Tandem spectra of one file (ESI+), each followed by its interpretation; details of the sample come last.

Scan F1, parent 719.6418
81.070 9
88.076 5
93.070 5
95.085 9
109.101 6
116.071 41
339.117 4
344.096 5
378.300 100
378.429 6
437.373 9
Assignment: Fragments with one fitting formula: 116.071 C5H10NO2+, 109.101 C8H13+, 95.085 C7H11+, 93.070 C7H9+, 88.076 C4H10NO+, 81.070 C6H9+. Formula candidates: C41H88N2O5P+ (94% of fragment height). Observed at 11.5 min.

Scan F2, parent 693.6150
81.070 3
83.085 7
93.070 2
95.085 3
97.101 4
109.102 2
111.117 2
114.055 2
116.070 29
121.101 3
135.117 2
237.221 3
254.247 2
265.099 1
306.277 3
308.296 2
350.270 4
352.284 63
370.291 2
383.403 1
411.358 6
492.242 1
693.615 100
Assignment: Fragments with one fitting formula: 121.101 C9H13+, 116.070 C5H10NO2+, 97.101 C7H13+, 83.085 C6H11+. Formula candidates: C42H81N2O5+ (90% of fragment height). Observed at 11.6 min.

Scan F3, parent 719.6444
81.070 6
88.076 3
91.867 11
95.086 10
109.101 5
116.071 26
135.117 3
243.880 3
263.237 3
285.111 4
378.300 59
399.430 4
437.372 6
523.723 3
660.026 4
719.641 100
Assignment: Fragments with one fitting formula: 135.117 C10H15+, 116.071 C5H10NO2+, 109.101 C8H13+, 95.086 C7H11+, 88.076 C4H10NO+, 81.070 C6H9+. Observed at 11.6 min.

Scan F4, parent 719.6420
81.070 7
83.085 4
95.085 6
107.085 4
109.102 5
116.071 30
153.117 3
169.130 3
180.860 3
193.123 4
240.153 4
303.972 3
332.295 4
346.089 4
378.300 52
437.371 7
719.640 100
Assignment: Fragments with one fitting formula: 116.071 C5H10NO2+, 109.102 C8H13+, 107.085 C8H11+, 95.085 C7H11+, 83.085 C6H11+, 81.070 C6H9+. Observed at 11.6 min.

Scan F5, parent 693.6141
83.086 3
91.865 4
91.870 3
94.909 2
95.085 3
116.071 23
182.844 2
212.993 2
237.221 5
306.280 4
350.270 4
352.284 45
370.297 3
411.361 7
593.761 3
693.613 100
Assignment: Formula candidates: C42H81N2O5+ (65% of fragment height). Under C42H81N2O5+: main product ions: 370.297 C21H40NO4+, 352.284 C21H38NO3+, 350.270 C21H36NO3+, 306.280 C20H36NO+, 237.221 C16H29O+, 116.071 C5H10NO2+, 95.085 C7H11+, 83.086 C6H11+. Observed at 11.6 min.

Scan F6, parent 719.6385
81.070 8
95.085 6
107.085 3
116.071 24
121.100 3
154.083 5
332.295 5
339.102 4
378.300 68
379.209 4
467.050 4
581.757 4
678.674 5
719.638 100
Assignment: Fragments with one fitting formula: 116.071 C5H10NO2+, 95.085 C7H11+, 81.070 C6H9+. Observed at 11.6 min.

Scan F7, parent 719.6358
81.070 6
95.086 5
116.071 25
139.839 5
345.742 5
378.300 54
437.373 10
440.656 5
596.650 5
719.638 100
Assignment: Fragments with one fitting formula: 116.071 C5H10NO2+, 95.086 C7H11+, 81.070 C6H9+. Observed at 11.6 min.

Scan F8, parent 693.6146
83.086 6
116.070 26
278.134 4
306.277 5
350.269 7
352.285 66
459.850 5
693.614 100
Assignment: Fragments with one fitting formula: 116.070 C5H10NO2+, 83.086 C6H11+. Observed at 11.7 min.

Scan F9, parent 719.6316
81.070 6 C6H9+
91.868 5
95.086 7 C7H11+
99.023 2
109.101 4 C8H13+
116.071 20 C5H10NO2+
378.300 39 C23H40NO3+
437.373 4 C26H49N2O3+
472.763 3
505.273 3
719.630 100 precursor
Assignment: Tentative composition C44H83N2O5+. Confidence 0.52. Observed at 11.7 min.

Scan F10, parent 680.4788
94.058 3
206.915 4
327.078 14 C18H16O4P+
332.314 4
383.140 36 C22H24O4P+
439.204 68 C26H32O4P+
459.022 4
495.266 100 C30H40O4P+ (loss of C12H27N)
551.328 55 C34H48O4P+ (loss of C8H19N)
607.391 60 C38H56O4P+ (loss of C4H11N)
663.451 34 C42H64O4P+ (loss of NH3)
Assignment: [M+NH4]+ of C42H63O4P, probably Tris(2,4-di-tert-butylphenyl)phosphate, CC(C)(C)c1ccc(OP(=O)(Oc2ccc(C(C)(C)C)cc2C(C)(C)C)Oc2ccc(C(C)(C)C)cc2C(C)(C)C)c(C(C)(C)C)c1. Class: Organic phosphoric acids and derivatives. Confidence 0.84. Observed at 11.7 min.
Chance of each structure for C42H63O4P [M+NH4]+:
Tris(2,4-di-tert-butylphenyl)phosphate, CC(C)(C)c1ccc(OP(=O)(Oc2ccc(C(C)(C)C)cc2C(C)(C)C)Oc2ccc(C(C)(C)C)cc2C(C)(C)C)c(C(C)(C)C)c1, p=84%
not listed, p=16%

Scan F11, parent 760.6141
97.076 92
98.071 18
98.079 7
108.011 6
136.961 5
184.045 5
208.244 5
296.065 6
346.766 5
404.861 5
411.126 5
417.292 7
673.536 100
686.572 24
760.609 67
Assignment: Tentative composition C43H85NO7P+. The selected precursor is its M+2 isotope peak. Observed at 11.8 min.

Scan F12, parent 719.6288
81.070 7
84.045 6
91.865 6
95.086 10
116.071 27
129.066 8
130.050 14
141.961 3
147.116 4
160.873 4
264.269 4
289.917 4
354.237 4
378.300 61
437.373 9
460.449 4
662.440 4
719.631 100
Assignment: Formula candidates: C44H83N2O5+ (75% of fragment height). Under C44H83N2O5+: main product ions: 460.449 C31H58NO+, 437.373 C26H49N2O3+, 378.300 C23H40NO3+, 264.269 C18H34N+, 147.116 C11H15+, 130.050 C5H8NO3+, 129.066 C5H9N2O2+, 116.071 C5H10NO2+, 95.086 C7H11+, 84.045 C4H6NO+, 81.070 C6H9+. Observed at 11.8 min.

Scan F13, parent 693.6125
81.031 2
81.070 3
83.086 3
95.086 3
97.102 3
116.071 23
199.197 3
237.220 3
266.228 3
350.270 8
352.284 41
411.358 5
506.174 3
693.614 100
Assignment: Fragments with one fitting formula: 116.071 C5H10NO2+, 97.102 C7H13+, 95.086 C7H11+, 83.086 C6H11+, 81.070 C6H9+. Formula candidates: C42H81N2O5+ (79% of fragment height). Observed at 11.9 min.

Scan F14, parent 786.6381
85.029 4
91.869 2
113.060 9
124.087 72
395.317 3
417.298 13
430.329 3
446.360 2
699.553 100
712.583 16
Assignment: Fragments with one fitting formula: 124.087 C6H10N3+, 113.060 C6H9O2+. Observed at 11.9 min.

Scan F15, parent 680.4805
213.085 7
255.817 7
266.913 6
271.895 6
327.081 7
339.961 7
383.141 27 C22H24O4P+
439.204 36 C26H32O4P+
495.266 100 C30H40O4P+ (loss of C12H27N)
551.328 57 C34H48O4P+ (loss of C8H19N)
607.392 52 C38H56O4P+ (loss of C4H11N)
625.528 7
663.459 33
Assignment: [M+NH4]+ of C42H63O4P, probably Tris(2,4-di-tert-butylphenyl)phosphate, CC(C)(C)c1ccc(OP(=O)(Oc2ccc(C(C)(C)C)cc2C(C)(C)C)Oc2ccc(C(C)(C)C)cc2C(C)(C)C)c(C(C)(C)C)c1. Class: Organic phosphoric acids and derivatives. Confidence 0.83. Observed at 11.9 min.
Chance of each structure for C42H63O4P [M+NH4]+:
Tris(2,4-di-tert-butylphenyl)phosphate, CC(C)(C)c1ccc(OP(=O)(Oc2ccc(C(C)(C)C)cc2C(C)(C)C)Oc2ccc(C(C)(C)C)cc2C(C)(C)C)c(C(C)(C)C)c1, p=83%
not listed, p=17%

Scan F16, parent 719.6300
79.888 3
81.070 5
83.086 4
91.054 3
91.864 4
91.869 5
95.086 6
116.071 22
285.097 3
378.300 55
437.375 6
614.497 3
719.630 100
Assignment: Formula candidates: C44H83N2O5+ (71% of fragment height). Under C44H83N2O5+: main product ions: 437.375 C26H49N2O3+, 378.300 C23H40NO3+, 116.071 C5H10NO2+, 95.086 C7H11+, 91.054 C7H7+, 83.086 C6H11+, 81.070 C6H9+. Observed at 12.0 min.

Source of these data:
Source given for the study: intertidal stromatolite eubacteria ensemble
Acquired on: Q Exactive
Preparation in this study: Dried or wet substrate cores extracted with 100% methanol; reverse-phase C18 LC-MS/MS on Q Exactive, positive ESI.
Study design: Stromatolite substrate cores from an intertidal barrage pool were sampled in triplicate at flagged sites over two days, with a few samples from a second site. The study profiles metabolites by depth in the core and by pool region, paired with water DOM samples.
Core depth: middle
Method: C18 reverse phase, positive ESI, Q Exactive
Setting: Lower of pool
Extract: methanol (100%)
Time: day 1
Material: stromatolite substrate core
Dataset: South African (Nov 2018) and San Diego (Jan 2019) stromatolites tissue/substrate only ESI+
